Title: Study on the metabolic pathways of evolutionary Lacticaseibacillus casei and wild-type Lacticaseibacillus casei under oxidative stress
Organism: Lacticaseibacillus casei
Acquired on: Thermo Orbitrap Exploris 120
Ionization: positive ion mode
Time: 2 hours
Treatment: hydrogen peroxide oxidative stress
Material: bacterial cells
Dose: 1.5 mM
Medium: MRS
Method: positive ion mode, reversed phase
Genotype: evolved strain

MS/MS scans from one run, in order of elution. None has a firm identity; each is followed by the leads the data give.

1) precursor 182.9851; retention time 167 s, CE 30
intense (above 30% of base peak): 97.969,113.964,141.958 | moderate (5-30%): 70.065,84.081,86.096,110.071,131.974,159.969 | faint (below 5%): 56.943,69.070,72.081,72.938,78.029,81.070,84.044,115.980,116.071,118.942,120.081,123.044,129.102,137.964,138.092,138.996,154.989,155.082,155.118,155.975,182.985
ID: Reads as inorganic or metal-containing ion. (p = 0.80)

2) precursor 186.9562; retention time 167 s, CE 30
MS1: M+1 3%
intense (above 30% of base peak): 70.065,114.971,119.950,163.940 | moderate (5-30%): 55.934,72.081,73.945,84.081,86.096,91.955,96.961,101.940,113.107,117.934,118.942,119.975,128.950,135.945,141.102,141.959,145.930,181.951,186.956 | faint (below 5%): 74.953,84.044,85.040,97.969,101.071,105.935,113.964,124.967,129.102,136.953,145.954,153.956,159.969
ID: Reads as inorganic or metal-containing ion. (p = 0.80)

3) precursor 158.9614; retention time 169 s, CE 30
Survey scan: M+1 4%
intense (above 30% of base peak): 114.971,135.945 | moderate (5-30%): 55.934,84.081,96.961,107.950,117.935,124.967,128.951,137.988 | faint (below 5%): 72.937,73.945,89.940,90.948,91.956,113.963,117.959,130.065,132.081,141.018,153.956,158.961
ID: Reads as inorganic or metal-containing ion. (p = 0.80)

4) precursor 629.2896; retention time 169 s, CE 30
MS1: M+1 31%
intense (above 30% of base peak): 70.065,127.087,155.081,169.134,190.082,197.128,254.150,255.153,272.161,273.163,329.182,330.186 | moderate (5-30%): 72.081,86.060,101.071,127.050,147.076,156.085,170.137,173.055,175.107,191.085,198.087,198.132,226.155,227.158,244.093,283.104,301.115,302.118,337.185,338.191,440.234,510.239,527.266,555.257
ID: Ion C25H41N8O11+, likely [M+H]+ of C25H40N8O11; structure open. This scan alone may not settle the call. (p = 0.76).
Structure candidates for C25H40N8O11 [M+H]+, most likely first: CC(C)C(NC(=O)C1CCCN1C(=O)CNC(=O)C(CCC(N)=O)NC(=O)C(CC(=O)O)NC(=O)CN)C(=O)NCC(=O)O (in silico), p=12%; something else, p=88%
Assigned peaks: 70.065 = C4H8N+; 72.081 = C4H10N+; 86.060 = C4H8NO+; 101.071 = C4H9N2O+; 127.050 = C5H7N2O2+; 127.087 = C6H11N2O+; 147.076 = C5H11N2O3+; 155.081 = C7H11N2O2+; 169.134 = C9H17N2O+; 173.055 = C6H9N2O4+; 175.107 = C7H15N2O3+; 190.082 = C6H12N3O4+; 197.128 = C10H17N2O2+; 198.087 = C8H12N3O3+; 226.155 = C11H20N3O2+; 254.150 = C12H20N3O3+; 272.161 = C12H22N3O4+; 302.118 = C20H16NO2+; 337.185 = C15H29O8+; 440.234 = C16H34N5O9+; 510.239 = C19H36N5O11+

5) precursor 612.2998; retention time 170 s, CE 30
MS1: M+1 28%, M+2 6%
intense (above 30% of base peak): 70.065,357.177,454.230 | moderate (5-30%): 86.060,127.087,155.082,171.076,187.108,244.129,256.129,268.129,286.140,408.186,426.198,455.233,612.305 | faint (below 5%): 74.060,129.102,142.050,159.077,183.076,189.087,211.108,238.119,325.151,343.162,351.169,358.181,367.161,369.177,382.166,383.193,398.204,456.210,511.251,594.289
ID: Ion C26H42N7O10+, likely [M+H]+ of C26H41N7O10; structure open. Likely class: Polypeptides. (p = 0.79).
Assigned peaks: 70.065 = C4H8N+; 86.060 = C4H8NO+; 127.087 = C6H11N2O+; 155.082 = C7H11N2O2+; 171.076 = C7H11N2O3+; 187.108 = C8H15N2O3+; 211.108 = C10H15N2O3+; 244.129 = C10H18N3O4+; 256.129 = C11H18N3O4+; 268.129 = C12H18N3O4+; 286.140 = C12H20N3O5+; 357.177 = C15H25N4O6+; 426.198 = C18H28N5O7+; 454.230 = C20H32N5O7+; 511.251 = C22H35N6O8+; 612.305 = C26H42N7O10+ precursor

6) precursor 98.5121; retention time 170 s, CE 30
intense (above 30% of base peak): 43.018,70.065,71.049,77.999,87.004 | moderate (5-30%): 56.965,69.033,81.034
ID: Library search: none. No confident formula.

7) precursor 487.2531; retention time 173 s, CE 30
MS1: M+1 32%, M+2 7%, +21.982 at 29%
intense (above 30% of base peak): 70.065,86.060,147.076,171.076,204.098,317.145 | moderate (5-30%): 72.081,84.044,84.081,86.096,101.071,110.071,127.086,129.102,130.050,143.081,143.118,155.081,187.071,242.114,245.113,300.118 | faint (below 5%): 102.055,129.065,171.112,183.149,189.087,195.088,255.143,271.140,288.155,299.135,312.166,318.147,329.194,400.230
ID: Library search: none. No confident formula. Fragments with one fitting formula: 171.076 C7H11N2O3+, 155.081 C7H11N2O2+, 147.076 C5H11N2O3+, 143.118 C7H15N2O+, 143.081 C6H11N2O2+, 130.050 C5H8NO3+, 129.102 C6H13N2O+, 127.086 C6H11N2O+, 110.071 C5H8N3+, 101.071 C4H9N2O+, 86.096 C5H12N+, 86.060 C4H8NO+, 84.081 C5H10N+, 84.044 C4H6NO+, 72.081 C4H10N+, 70.065 C4H8N+.

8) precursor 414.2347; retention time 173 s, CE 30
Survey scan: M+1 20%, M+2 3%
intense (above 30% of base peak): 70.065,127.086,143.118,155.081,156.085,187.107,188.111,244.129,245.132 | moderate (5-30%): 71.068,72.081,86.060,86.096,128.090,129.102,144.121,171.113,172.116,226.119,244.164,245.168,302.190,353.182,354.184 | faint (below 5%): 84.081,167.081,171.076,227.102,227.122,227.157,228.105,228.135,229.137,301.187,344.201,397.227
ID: Tentatively CC(N)C(=O)NC(C(=O)NCC(=O)N1CCCC1C(=O)NC(C)C(=O)O)C(C)C or a related isomer (C18H31N5O6, [M+H]+). Likely class: Polypeptides. (p = 0.50).
Structure candidates for C18H31N5O6 [M+H]+, most likely first: CC(N)C(=O)NC(C(=O)NCC(=O)N1CCCC1C(=O)NC(C)C(=O)O)C(C)C, p=28%; something else, p=72%
Assigned peaks: 70.065 = C4H8N+; 72.081 = C4H10N+; 86.060 = C4H8NO+; 86.096 = C5H12N+; 127.086 = C6H11N2O+; 129.102 = C6H13N2O+; 143.118 = C7H15N2O+; 155.081 = C7H11N2O2+; 171.076 = C7H11N2O3+; 171.113 = C8H15N2O2+; 187.107 = C8H15N2O3+; 226.119 = C10H16N3O3+; 228.135 = C10H18N3O3+; 244.129 = C10H18N3O4+; 353.182 = C16H25N4O5+ (loss of C2H7NO)

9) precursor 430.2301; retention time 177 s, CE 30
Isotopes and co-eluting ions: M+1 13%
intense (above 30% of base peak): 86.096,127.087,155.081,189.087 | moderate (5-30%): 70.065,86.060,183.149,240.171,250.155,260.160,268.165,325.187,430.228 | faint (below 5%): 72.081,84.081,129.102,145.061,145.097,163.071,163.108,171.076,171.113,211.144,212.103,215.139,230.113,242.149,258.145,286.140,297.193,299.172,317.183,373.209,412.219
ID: Ion C18H32N5O7+, likely [M+H]+ of C18H31N5O7; structure open. (p = 0.74).
Structure candidates for C18H31N5O7 [M+H]+, most likely first: CC(C)CC(NC(=O)C1CCCN1C(=O)CN)C(=O)NCC(=O)NC(CO)C(=O)O, p=7%; CCC(C)C(NC(=O)C1CCCN1C(=O)CN)C(=O)NCC(=O)NC(CO)C(=O)O, p=4%; something else, p=89%
Assigned peaks: 70.065 = C4H8N+; 86.060 = C4H8NO+; 86.096 = C5H12N+; 127.087 = C6H11N2O+; 155.081 = C7H11N2O2+; 183.149 = C10H19N2O+; 189.087 = C7H13N2O4+; 240.171 = C12H22N3O2+; 242.149 = C11H20N3O3+; 250.155 = C13H20N3O2+; 260.160 = C11H22N3O4+; 268.165 = C13H22N3O3+; 325.187 = C15H25N4O4+; 430.228 = C18H32N5O7+ precursor

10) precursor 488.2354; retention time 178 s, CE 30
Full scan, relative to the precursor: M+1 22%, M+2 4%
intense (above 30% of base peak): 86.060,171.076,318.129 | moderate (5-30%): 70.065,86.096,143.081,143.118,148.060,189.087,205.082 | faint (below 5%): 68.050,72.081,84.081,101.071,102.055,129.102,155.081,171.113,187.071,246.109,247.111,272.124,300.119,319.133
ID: Tentatively CC(C)CC(NC(=O)CN)C(=O)N1CC(O)CC1C(=O)NCC(=O)NC(CCC(=O)O)C(=O)O or a related isomer (C20H33N5O9, [M+H]+). (p = 0.52).
Structure candidates for C20H33N5O9 [M+H]+, most likely first: CC(C)CC(NC(=O)CN)C(=O)N1CC(O)CC1C(=O)NCC(=O)NC(CCC(=O)O)C(=O)O, p=41%; CCC(C)C(NC(=O)CN)C(=O)N1CC(O)CC1C(=O)NCC(=O)NC(CCC(=O)O)C(=O)O (in silico), p=4%; something else, p=55%
Assigned peaks: 70.065 = C4H8N+; 86.060 = C4H8NO+; 86.096 = C5H12N+; 143.081 = C6H11N2O2+; 143.118 = C7H15N2O+; 148.060 = C5H10NO4+; 171.076 = C7H11N2O3+; 189.087 = C7H13N2O4+; 205.082 = C7H13N2O5+; 300.119 = C12H18N3O6+; 318.129 = C12H20N3O7+

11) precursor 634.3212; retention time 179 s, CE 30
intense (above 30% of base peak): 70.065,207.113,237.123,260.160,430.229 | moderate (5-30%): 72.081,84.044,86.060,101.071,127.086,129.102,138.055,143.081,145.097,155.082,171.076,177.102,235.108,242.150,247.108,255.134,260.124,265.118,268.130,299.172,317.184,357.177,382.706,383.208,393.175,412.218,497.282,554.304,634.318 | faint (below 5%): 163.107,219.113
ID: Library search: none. No confident formula. Fragments with one fitting formula: 171.076 C7H11N2O3+, 155.082 C7H11N2O2+, 145.097 C6H13N2O2+, 143.081 C6H11N2O2+, 138.055 C7H8NO2+, 129.102 C6H13N2O+, 127.086 C6H11N2O+, 101.071 C4H9N2O+, 86.060 C4H8NO+, 84.044 C4H6NO+, 72.081 C4H10N+, 70.065 C4H8N+. The spectrum may be mixed.

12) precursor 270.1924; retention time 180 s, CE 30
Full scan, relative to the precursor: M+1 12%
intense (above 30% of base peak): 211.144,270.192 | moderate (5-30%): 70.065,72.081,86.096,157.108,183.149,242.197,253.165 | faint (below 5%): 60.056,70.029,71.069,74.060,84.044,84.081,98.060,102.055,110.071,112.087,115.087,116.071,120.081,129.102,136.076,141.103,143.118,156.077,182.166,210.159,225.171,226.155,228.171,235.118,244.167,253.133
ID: Tentatively cyclo(L-Leu-Arg), CC(C)CC1NC(=O)C(CCCNC(=N)N)NC1=O or a related isomer (C12H23N5O2, [M+H]+). Likely class: Carboxylic acids and derivatives. (p = 0.55).
Structure candidates for C12H23N5O2 [M+H]+, most likely first: cyclo(L-Leu-Arg), CC(C)CC1NC(=O)C(CCCNC(=N)N)NC1=O, p=55%; CCC(C)C1NC(=O)C(CCCNC(=N)N)NC1=O (in silico), p=5%; something else, p=40%
Assigned peaks: 70.065 = C4H8N+; 72.081 = C4H10N+; 84.081 = C5H10N+; 86.096 = C5H12N+; 112.087 = C5H10N3+; 129.102 = C6H13N2O+; 157.108 = C6H13N4O+; 183.149 = C10H19N2O+ (loss of C2H5N3O); 211.144 = C11H19N2O2+ (loss of CH5N3); 225.171 = C11H21N4O+ (loss of CH3NO); 242.197 = C11H24N5O+ (loss of CO); 253.165 = C12H21N4O2+ (loss of NH3); 270.192 = C12H24N5O2+ precursor

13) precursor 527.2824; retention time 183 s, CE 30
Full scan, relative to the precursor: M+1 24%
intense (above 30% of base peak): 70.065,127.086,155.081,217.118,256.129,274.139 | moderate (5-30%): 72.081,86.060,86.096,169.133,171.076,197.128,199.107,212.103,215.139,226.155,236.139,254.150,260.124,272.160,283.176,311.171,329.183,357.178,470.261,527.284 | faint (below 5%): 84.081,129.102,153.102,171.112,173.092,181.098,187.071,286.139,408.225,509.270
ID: Best ion formula, uncertain: C23H39N6O8+. (p = 0.56).
Assigned peaks: 70.065 = C4H8N+; 72.081 = C4H10N+; 84.081 = C5H10N+; 86.060 = C4H8NO+; 86.096 = C5H12N+; 127.086 = C6H11N2O+; 129.102 = C6H13N2O+; 155.081 = C7H11N2O2+; 169.133 = C9H17N2O+; 171.076 = C7H11N2O3+; 187.071 = C7H11N2O4+; 197.128 = C10H17N2O2+; 199.107 = C9H15N2O3+; 212.103 = C9H14N3O3+; 215.139 = C10H19N2O3+; 217.118 = C9H17N2O4+; 226.155 = C11H20N3O2+; 236.139 = C12H18N3O2+; 254.150 = C12H20N3O3+; 256.129 = C11H18N3O4+; 260.124 = C10H18N3O5+; 272.160 = C12H22N3O4+; 274.139 = C11H20N3O5+; 283.176 = C13H23N4O3+; 311.171 = C14H23N4O4+; 329.183 = C14H25N4O5+; 470.261 = C21H36N5O7+ (loss of C2H3NO); 527.284 = C23H39N6O8+ precursor

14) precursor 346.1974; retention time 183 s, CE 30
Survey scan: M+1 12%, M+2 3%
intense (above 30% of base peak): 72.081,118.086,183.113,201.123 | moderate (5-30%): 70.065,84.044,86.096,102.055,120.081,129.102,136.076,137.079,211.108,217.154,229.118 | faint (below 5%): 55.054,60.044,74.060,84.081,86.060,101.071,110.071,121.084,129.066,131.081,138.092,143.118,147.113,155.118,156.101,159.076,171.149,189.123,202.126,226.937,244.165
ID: Tentatively Glu-Val-Val, CC(C)C(NC(=O)C(NC(=O)C(N)CCC(=O)O)C(C)C)C(=O)O or a related isomer (C15H27N3O6, [M+H]+). (p = 0.58).
Structure candidates for C15H27N3O6 [M+H]+, most likely first: Glu-Val-Val, CC(C)C(NC(=O)C(NC(=O)C(N)CCC(=O)O)C(C)C)C(=O)O, p=58%; something else, p=42%
Assigned peaks: 70.065 = C4H8N+; 72.081 = C4H10N+; 84.044 = C4H6NO+; 84.081 = C5H10N+; 86.096 = C5H12N+; 102.055 = C4H8NO2+; 118.086 = C5H12NO2+; 120.081 = C8H10N+; 129.102 = C6H13N2O+; 136.076 = C8H10NO+; 183.113 = C9H15N2O2+; 201.123 = C9H17N2O3+; 211.108 = C10H15N2O3+; 217.154 = C10H21N2O3+; 229.118 = C10H17N2O4+

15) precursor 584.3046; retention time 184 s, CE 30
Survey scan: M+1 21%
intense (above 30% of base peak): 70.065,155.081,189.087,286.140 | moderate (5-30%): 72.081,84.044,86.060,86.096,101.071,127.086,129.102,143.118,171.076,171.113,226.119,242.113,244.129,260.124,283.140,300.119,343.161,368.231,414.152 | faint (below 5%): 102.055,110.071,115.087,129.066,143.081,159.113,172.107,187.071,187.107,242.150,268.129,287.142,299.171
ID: Best ion formula, uncertain: C25H42N7O9+. (p = 0.70).
Assigned peaks: 70.065 = C4H8N+; 72.081 = C4H10N+; 84.044 = C4H6NO+; 86.060 = C4H8NO+; 86.096 = C5H12N+; 101.071 = C4H9N2O+; 102.055 = C4H8NO2+; 127.086 = C6H11N2O+; 129.102 = C6H13N2O+; 143.081 = C6H11N2O2+; 143.118 = C7H15N2O+; 155.081 = C7H11N2O2+; 159.113 = C7H15N2O2+; 171.076 = C7H11N2O3+; 171.113 = C8H15N2O2+; 172.107 = C7H14N3O2+; 187.071 = C7H11N2O4+; 189.087 = C7H13N2O4+; 226.119 = C10H16N3O3+; 242.113 = C10H16N3O4+; 244.129 = C10H18N3O4+; 260.124 = C10H18N3O5+; 268.129 = C12H18N3O4+; 283.140 = C12H19N4O4+; 286.140 = C12H20N3O5+; 300.119 = C12H18N3O6+; 343.161 = C14H23N4O6+

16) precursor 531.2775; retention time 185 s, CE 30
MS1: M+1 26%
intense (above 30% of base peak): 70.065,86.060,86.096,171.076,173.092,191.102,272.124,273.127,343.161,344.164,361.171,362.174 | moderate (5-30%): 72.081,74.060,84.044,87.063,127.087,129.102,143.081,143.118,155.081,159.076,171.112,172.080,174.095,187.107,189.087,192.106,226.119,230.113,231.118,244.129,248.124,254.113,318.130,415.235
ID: Ion C22H39N6O9+, likely [M+H]+ of C22H38N6O9; structure open. This scan alone may not settle the call. (p = 0.91).
Assigned peaks: 70.065 = C4H8N+; 72.081 = C4H10N+; 74.060 = C3H8NO+; 84.044 = C4H6NO+; 86.060 = C4H8NO+; 86.096 = C5H12N+; 127.087 = C6H11N2O+; 129.102 = C6H13N2O+; 143.081 = C6H11N2O2+; 143.118 = C7H15N2O+; 155.081 = C7H11N2O2+; 159.076 = C6H11N2O3+; 171.076 = C7H11N2O3+; 171.112 = C8H15N2O2+; 173.092 = C7H13N2O3+; 187.107 = C8H15N2O3+; 189.087 = C7H13N2O4+; 191.102 = C7H15N2O4+; 226.119 = C10H16N3O3+; 230.113 = C9H16N3O4+; 244.129 = C10H18N3O4+; 248.124 = C9H18N3O5+; 254.113 = C11H16N3O4+; 272.124 = C11H18N3O5+; 318.130 = C12H20N3O7+; 343.161 = C14H23N4O6+; 361.171 = C14H25N4O7+
